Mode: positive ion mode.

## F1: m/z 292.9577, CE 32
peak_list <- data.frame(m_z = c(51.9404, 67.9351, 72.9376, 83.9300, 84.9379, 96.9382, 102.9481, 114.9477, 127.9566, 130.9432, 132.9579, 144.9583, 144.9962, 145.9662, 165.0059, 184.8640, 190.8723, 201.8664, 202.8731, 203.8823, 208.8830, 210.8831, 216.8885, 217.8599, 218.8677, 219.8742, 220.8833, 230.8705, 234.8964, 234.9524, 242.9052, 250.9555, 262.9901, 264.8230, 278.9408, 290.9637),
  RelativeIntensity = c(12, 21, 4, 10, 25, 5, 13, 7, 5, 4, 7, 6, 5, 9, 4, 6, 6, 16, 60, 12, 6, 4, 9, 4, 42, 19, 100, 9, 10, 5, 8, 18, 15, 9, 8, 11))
Reads as inorganic or metal-containing ion. RT = 19.4 min

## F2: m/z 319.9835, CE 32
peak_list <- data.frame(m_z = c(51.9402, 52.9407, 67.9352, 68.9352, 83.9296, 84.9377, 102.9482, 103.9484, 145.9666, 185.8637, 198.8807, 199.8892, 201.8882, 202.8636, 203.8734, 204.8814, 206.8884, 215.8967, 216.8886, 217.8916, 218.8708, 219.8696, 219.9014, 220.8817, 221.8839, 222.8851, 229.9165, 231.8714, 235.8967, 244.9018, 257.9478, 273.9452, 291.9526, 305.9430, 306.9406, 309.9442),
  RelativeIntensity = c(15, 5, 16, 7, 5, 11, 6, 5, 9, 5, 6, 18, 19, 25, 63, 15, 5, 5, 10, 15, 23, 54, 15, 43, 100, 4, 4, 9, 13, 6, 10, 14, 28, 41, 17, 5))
Reads as inorganic or metal-containing ion. RT = 19.5 min

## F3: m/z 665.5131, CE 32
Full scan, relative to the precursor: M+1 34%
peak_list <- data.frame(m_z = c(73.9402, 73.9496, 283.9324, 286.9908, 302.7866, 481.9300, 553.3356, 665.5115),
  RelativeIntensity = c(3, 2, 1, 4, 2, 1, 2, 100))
Reads as inorganic or metal-containing ion. RT = 19.4 min

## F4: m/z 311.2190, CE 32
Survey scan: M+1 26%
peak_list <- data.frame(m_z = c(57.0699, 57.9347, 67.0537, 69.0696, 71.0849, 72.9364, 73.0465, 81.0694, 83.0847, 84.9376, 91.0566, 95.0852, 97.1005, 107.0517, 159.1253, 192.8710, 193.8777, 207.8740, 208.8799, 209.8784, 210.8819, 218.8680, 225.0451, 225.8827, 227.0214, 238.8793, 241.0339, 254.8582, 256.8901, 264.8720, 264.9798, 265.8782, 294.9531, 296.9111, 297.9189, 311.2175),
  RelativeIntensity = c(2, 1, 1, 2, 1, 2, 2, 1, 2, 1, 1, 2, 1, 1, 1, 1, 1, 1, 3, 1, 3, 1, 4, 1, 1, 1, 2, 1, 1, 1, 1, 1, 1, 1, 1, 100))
Reads as magnesium adduct ion (MgC18H32ONa+). A better scan would help confirm this. RT = 19.5 min

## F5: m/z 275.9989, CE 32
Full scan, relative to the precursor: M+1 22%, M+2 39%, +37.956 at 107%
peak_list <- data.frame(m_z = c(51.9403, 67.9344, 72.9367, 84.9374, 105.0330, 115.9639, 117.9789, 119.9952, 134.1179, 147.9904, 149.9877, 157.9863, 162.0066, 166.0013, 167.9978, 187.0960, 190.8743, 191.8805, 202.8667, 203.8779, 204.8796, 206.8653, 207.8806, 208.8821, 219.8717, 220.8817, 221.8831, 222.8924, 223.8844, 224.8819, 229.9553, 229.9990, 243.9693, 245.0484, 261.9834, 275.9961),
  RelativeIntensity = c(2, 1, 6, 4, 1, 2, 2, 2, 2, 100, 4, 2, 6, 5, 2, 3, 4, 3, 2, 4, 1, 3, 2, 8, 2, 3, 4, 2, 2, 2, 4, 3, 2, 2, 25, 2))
Reads as inorganic or metal-containing ion. RT = 19.4 min

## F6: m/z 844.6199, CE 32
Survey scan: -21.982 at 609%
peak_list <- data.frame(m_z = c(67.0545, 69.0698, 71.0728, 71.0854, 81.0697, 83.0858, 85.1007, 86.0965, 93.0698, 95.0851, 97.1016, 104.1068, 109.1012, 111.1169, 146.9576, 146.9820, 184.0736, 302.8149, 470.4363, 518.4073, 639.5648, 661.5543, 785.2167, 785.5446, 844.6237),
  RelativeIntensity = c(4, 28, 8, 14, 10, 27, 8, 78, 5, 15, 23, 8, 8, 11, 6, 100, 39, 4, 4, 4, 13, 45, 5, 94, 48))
C48H88NNaO7P+; most likely C48H88NO7P as [M+Na]+. No structure assigned. RT = 19.5 min.
Assigned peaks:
- 67.0545: C5H7+
- 69.0698: C5H9+
- 71.0854: C5H11+
- 81.0697: C6H9+
- 83.0858: C6H11+
- 85.1007: C6H13+
- 86.0965: C5H12N+
- 93.0698: C7H9+
- 95.0851: C7H11+
- 97.1016: C7H13+
- 104.1068: C5H14NO+
- 109.1012: C8H13+
- 111.1169: C8H15+
- 146.9820: C2H5NaO4P+
- 785.5446: C45H79NaO7P+ (loss of C3H9N)
- 844.6237: precursor

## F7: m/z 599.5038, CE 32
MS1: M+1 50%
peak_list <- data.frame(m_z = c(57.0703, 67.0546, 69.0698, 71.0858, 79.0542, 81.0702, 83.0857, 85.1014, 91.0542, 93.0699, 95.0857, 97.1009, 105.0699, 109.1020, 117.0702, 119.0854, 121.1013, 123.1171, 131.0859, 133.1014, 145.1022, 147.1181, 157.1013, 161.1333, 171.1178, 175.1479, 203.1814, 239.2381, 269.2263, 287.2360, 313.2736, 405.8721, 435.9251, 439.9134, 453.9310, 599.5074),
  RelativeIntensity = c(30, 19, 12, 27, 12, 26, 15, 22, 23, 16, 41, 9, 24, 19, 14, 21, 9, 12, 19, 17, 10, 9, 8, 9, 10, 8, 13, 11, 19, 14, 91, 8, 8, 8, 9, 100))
Best ion formula, uncertain: C39H67O4+. Class: Glycerolipids. RT = 19.4 min.
Assigned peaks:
- 57.0703: C4H9+
- 67.0546: C5H7+
- 69.0698: C5H9+
- 71.0858: C5H11+
- 79.0542: C6H7+
- 81.0702: C6H9+
- 83.0857: C6H11+
- 85.1014: C6H13+
- 91.0542: C7H7+
- 93.0699: C7H9+
- 95.0857: C7H11+
- 97.1009: C7H13+
- 105.0699: C8H9+
- 109.1020: C8H13+
- 117.0702: C9H9+
- 119.0854: C9H11+
- 121.1013: C9H13+
- 123.1171: C9H15+
- 131.0859: C10H11+
- 133.1014: C10H13+
- 145.1022: C11H13+
- 157.1013: C12H13+
- 161.1333: C12H17+
- 171.1178: C13H15+
- 175.1479: C13H19+
- 239.2381: C16H31O+
- 269.2263: C20H29+
- 313.2736: C19H37O3+
- 599.5074: precursor

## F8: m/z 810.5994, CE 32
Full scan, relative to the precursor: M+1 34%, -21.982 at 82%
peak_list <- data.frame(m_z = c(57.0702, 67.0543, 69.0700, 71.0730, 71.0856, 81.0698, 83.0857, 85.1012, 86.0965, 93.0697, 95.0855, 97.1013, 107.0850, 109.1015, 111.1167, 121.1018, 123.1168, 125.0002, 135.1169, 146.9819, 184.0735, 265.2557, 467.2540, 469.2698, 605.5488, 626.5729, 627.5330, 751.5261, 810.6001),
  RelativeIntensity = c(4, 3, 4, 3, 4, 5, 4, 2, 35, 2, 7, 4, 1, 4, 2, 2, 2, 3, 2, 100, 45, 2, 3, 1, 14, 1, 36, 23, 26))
The ion is C46H85NO8P+. Class: Glycerophospholipids. A better scan would help confirm this. RT = 19.5 min.
Assigned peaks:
- 57.0702: C4H9+
- 81.0698: C6H9+
- 83.0857: C6H11+
- 86.0965: C5H12N+
- 95.0855: C7H11+
- 184.0735: C5H15NO4P+
- 605.5488: C39H73O4+
- 627.5330: C41H71O4+ (loss of C5H14NO4P)
- 751.5261: C43H76O8P+ (loss of C3H9N)
- 810.6001: precursor

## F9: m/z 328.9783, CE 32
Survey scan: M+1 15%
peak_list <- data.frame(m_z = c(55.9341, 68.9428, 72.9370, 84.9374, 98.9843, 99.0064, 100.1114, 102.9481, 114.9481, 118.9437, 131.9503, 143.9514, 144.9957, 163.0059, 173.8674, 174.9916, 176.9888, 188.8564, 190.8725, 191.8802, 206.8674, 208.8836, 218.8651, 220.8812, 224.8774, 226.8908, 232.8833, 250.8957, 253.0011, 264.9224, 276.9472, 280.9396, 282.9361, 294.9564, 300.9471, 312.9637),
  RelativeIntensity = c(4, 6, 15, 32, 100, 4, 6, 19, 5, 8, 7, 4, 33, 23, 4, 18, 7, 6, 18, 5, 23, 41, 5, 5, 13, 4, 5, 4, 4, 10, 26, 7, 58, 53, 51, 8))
Reads as inorganic or metal-containing ion. RT = 19.5 min

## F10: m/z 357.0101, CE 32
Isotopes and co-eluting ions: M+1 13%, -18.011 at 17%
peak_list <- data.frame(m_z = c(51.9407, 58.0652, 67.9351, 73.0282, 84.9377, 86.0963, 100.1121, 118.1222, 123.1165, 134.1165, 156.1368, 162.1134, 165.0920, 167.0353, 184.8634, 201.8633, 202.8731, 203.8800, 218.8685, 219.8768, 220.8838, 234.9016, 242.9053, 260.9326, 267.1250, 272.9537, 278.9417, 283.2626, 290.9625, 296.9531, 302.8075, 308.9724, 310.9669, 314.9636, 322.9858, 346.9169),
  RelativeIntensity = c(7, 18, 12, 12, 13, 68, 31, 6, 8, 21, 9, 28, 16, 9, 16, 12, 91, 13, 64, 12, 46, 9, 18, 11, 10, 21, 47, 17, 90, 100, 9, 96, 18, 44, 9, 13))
Reads as inorganic or metal-containing ion. RT = 19.5 min

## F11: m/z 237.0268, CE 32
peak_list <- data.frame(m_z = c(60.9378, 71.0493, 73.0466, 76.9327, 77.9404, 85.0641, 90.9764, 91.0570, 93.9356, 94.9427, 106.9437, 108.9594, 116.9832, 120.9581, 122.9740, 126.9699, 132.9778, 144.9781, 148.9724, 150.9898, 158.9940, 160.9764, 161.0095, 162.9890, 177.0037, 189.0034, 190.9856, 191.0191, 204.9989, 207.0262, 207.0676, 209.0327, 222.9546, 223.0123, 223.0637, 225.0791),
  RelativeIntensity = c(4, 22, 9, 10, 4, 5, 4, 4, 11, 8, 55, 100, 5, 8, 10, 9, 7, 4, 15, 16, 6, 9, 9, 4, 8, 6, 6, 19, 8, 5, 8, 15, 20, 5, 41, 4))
By mass alone: 71.0493 C4H7O+. No confident formula. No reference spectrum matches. The spectrum may be mixed. RT = 19.4 min

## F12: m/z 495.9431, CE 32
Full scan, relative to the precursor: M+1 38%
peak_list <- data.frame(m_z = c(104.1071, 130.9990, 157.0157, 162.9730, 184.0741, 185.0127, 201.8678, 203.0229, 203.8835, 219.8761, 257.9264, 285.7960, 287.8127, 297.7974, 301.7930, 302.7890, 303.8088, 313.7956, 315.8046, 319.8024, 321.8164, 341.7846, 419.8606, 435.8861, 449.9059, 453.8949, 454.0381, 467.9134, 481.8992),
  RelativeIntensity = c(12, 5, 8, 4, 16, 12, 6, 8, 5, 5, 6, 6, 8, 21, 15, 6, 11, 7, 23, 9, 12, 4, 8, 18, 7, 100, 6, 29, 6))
Reads as inorganic or metal-containing ion. RT = 19.4 min

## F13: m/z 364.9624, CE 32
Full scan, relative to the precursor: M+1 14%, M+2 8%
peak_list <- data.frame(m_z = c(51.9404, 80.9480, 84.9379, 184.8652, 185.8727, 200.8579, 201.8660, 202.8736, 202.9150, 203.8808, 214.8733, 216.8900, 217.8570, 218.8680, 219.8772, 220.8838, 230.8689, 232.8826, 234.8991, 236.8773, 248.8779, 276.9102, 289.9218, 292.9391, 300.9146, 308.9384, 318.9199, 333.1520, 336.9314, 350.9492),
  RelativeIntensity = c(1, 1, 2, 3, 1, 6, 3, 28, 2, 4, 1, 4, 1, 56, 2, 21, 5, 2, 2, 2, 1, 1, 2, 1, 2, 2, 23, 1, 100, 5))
Reads as inorganic or metal-containing ion. RT = 19.5 min

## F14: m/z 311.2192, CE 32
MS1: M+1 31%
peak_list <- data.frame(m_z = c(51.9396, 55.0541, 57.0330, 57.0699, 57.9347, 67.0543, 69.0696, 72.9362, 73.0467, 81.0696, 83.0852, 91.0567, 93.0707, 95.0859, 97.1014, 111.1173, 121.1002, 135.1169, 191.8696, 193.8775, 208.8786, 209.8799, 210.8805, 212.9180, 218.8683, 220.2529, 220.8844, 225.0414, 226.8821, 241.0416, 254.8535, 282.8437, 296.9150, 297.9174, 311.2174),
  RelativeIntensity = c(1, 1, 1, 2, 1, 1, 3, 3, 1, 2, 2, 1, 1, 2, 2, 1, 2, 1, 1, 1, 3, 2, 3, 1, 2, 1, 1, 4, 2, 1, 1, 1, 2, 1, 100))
Reads as magnesium adduct ion (MgC18H32ONa+). A better scan would help confirm this. RT = 19.4 min

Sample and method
Source: Homo sapiens
Acquired on: Thermo Q Exactive HF-X Orbitrap
Material: NIST SRM 1950 blood plasma
Run type: standard
Sample metadata: chromatography: Reversed phase; Acquity UPLC HSS T3 C18 (100 x 2.1mm, 1.8um)
Study: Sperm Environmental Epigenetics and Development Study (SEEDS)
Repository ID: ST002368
